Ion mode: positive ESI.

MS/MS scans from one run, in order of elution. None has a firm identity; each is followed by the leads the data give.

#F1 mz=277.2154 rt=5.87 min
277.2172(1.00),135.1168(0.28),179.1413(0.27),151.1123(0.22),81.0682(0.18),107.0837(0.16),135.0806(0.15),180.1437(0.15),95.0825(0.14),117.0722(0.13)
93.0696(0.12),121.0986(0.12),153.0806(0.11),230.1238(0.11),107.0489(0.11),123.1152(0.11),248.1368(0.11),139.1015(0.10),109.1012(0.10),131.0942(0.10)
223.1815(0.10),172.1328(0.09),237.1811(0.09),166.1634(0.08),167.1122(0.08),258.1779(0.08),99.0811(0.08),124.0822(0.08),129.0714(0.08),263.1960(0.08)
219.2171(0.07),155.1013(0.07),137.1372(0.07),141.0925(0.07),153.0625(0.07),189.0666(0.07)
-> Small ions: 135.1168 C10H15+, 135.0806 C9H11O+, 109.1012 C8H13+, 107.0489 C7H7O+, 93.0696 C7H9+.

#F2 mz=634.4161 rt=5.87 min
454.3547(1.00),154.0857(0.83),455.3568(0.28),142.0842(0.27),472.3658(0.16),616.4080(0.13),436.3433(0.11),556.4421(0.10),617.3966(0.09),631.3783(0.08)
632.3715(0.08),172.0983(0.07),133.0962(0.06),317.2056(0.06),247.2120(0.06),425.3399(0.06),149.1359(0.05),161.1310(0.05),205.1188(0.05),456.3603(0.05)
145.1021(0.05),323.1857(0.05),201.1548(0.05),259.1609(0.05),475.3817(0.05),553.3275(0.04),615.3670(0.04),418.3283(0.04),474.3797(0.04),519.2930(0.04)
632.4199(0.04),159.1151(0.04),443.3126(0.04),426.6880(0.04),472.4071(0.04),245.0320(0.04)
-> Small ions: 154.0857 C8H12NO2+, 133.0962 C5H13N2O2+.

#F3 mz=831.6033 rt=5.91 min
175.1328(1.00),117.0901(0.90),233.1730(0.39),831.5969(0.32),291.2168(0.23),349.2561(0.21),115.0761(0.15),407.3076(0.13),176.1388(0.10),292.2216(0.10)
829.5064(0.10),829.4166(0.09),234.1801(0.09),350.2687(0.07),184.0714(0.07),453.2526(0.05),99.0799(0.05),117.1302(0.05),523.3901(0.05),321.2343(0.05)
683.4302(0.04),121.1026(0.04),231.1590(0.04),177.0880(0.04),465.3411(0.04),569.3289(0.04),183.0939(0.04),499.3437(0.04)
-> [M+H]+ of C42H86O15, probably CC(O)COC(C)COC(C)COC(C)COC(C)COC(C)COC(C)COC(C)COC(C)COC(C)COC(C)COC(C)COC(C)COC(C)CO. Likely class: Organooxygen compounds.
Candidates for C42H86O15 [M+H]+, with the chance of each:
- 0.72 CC(O)COC(C)COC(C)COC(C)COC(C)COC(C)COC(C)COC(C)COC(C)COC(C)COC(C)COC(C)COC(C)COC(C)CO
- 0.28 something else

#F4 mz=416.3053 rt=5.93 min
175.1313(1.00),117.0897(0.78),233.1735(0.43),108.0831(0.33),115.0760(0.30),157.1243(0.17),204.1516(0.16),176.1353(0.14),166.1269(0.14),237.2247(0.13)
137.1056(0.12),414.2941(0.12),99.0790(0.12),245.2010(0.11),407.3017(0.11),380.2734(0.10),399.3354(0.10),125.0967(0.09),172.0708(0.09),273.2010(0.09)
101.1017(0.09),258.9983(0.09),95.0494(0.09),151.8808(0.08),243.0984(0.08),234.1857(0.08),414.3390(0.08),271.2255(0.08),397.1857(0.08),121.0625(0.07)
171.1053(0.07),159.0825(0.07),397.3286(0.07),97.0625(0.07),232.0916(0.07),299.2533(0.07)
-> Small ions: 172.0708 C6H10N3O3+, 95.0494 C6H7O+.

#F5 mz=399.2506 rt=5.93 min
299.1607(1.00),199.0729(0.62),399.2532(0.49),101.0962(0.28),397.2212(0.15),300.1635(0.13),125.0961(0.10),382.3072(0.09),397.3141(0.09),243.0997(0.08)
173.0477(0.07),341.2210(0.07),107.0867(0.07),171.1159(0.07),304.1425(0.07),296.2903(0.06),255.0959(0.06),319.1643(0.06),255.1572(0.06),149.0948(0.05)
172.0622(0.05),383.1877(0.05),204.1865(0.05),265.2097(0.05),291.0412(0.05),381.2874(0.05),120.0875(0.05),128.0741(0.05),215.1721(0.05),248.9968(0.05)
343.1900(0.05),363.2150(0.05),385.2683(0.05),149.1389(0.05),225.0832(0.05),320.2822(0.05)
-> [M+H]+ of C18H39O7P; best candidate, uncertain: Tri(butoxyethyl)phosphate, CCCCOCCOP(=O)(OCCOCCCC)OCCOCCCC. Likely class: Organic phosphoric acids and derivatives.
Candidates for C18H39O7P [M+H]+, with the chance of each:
- 0.73 Tri(butoxyethyl)phosphate, CCCCOCCOP(=O)(OCCOCCCC)OCCOCCCC
- 0.05 tris[1-(2-methylpropoxy)ethyl] phosphate, CC(C)COC(C)OP(=O)(OC(C)OCC(C)C)OC(C)OCC(C)C
- 0.22 something else

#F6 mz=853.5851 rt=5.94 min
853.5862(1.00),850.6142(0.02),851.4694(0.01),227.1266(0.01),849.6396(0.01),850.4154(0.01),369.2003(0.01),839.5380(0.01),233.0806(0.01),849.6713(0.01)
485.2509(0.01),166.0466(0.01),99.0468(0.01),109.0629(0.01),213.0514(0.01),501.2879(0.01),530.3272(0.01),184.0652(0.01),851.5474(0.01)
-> Composition C42H86NaO15+; not identified further. This ion alone may not settle the call.

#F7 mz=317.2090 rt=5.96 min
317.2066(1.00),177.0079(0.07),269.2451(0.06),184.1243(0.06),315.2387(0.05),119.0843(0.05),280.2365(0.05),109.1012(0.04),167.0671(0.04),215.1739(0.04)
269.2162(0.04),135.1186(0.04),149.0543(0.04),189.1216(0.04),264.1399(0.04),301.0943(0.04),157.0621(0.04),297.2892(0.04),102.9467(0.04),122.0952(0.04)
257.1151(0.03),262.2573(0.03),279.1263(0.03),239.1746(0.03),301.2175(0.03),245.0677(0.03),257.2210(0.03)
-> Ion formula probably C18H30NaO3+. A better scan would help confirm this.

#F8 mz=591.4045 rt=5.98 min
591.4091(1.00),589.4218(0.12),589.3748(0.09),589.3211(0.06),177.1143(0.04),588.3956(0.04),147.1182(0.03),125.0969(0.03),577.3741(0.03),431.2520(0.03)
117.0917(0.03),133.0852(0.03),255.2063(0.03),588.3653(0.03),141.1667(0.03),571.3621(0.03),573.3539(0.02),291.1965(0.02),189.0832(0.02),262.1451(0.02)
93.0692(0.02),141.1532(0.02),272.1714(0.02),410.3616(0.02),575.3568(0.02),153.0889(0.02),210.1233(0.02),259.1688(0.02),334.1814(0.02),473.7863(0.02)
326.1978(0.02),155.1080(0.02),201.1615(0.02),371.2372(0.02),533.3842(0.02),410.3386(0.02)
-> Small ions: 133.0852 C6H13O3+, 93.0692 C7H9+. Possible markers: 133.0852 (polyethylene glycol unit).

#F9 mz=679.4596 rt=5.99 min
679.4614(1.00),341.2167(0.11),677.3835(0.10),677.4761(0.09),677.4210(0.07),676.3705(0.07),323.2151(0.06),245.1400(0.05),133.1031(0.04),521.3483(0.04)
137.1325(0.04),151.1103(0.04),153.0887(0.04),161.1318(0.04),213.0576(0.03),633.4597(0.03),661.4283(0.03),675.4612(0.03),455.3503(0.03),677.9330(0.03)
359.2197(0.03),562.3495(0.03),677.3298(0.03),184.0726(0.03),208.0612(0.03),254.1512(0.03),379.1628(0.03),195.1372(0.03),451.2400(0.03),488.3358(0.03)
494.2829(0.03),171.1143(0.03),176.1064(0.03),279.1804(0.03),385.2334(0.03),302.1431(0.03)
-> Ion formula probably C33H68NaO12+. This ion alone may not settle the call.

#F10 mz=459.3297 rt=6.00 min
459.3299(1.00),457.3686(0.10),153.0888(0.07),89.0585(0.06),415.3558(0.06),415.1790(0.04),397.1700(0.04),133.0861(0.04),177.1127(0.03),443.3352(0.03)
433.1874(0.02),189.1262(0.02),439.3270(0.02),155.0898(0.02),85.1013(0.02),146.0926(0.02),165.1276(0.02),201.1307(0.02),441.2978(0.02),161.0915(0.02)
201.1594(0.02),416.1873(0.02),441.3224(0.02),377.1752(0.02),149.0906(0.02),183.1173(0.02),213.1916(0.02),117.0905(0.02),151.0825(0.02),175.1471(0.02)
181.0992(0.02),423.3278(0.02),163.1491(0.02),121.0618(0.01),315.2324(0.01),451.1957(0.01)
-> Ion formula probably C23H48NaO7+. This ion alone may not settle the call.

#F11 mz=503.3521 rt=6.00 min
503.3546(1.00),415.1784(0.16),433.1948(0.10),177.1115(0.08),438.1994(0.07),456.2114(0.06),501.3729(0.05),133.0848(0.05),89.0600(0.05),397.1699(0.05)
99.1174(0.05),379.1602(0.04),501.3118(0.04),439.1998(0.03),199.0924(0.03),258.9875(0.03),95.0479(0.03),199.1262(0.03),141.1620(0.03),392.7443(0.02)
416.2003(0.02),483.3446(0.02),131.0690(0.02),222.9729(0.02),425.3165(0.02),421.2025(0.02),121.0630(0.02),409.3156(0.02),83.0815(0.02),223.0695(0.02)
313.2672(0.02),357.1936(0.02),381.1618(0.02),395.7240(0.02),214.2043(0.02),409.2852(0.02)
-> Losses from the precursor: HF to 483.3446. Small ions: 89.0600 C4H9O2+. Possible markers: 89.0600 (polyethylene glycol unit).

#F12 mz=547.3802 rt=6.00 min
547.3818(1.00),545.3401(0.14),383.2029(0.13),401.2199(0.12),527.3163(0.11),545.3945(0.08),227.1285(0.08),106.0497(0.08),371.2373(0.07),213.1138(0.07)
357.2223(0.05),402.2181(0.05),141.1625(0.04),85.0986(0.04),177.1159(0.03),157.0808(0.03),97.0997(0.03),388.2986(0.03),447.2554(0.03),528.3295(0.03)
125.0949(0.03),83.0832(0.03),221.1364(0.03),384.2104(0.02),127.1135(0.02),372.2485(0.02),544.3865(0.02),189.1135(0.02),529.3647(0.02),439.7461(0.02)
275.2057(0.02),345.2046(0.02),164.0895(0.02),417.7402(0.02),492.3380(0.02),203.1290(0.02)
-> Ion formula probably C27H56NaO9+. This ion alone may not settle the call.

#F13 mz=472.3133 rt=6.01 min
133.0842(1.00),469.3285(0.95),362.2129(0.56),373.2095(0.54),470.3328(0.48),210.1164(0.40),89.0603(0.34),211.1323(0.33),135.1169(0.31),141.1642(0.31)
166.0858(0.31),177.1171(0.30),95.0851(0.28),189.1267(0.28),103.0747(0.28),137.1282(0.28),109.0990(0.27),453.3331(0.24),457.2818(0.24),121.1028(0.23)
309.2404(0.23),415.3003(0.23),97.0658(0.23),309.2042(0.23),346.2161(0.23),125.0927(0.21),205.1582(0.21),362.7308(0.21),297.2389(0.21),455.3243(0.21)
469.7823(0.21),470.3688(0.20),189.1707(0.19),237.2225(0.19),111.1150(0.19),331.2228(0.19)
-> Small ions: 135.1169 C10H15+, 95.0851 C7H11+.

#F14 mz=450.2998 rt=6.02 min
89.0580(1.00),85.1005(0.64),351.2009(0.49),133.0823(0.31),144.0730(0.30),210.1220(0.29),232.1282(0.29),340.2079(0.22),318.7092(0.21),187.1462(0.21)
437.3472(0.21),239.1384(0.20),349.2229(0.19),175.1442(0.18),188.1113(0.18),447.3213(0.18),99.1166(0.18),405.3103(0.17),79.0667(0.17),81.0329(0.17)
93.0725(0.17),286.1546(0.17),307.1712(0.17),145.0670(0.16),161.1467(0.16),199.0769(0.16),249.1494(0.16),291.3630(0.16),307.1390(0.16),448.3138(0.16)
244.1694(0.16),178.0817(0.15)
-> Small ions: 99.1166 C7H15+, 85.1005 C6H13+.

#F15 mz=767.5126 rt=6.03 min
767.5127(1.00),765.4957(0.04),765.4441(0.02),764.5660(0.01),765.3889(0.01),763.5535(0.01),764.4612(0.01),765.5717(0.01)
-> Ion formula probably C37H76NaO14+. This ion alone may not settle the call.

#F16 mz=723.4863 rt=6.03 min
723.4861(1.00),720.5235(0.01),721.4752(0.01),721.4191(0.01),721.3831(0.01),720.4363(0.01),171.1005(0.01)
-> Ion formula probably C35H72NaO13+. This ion alone may not settle the call.
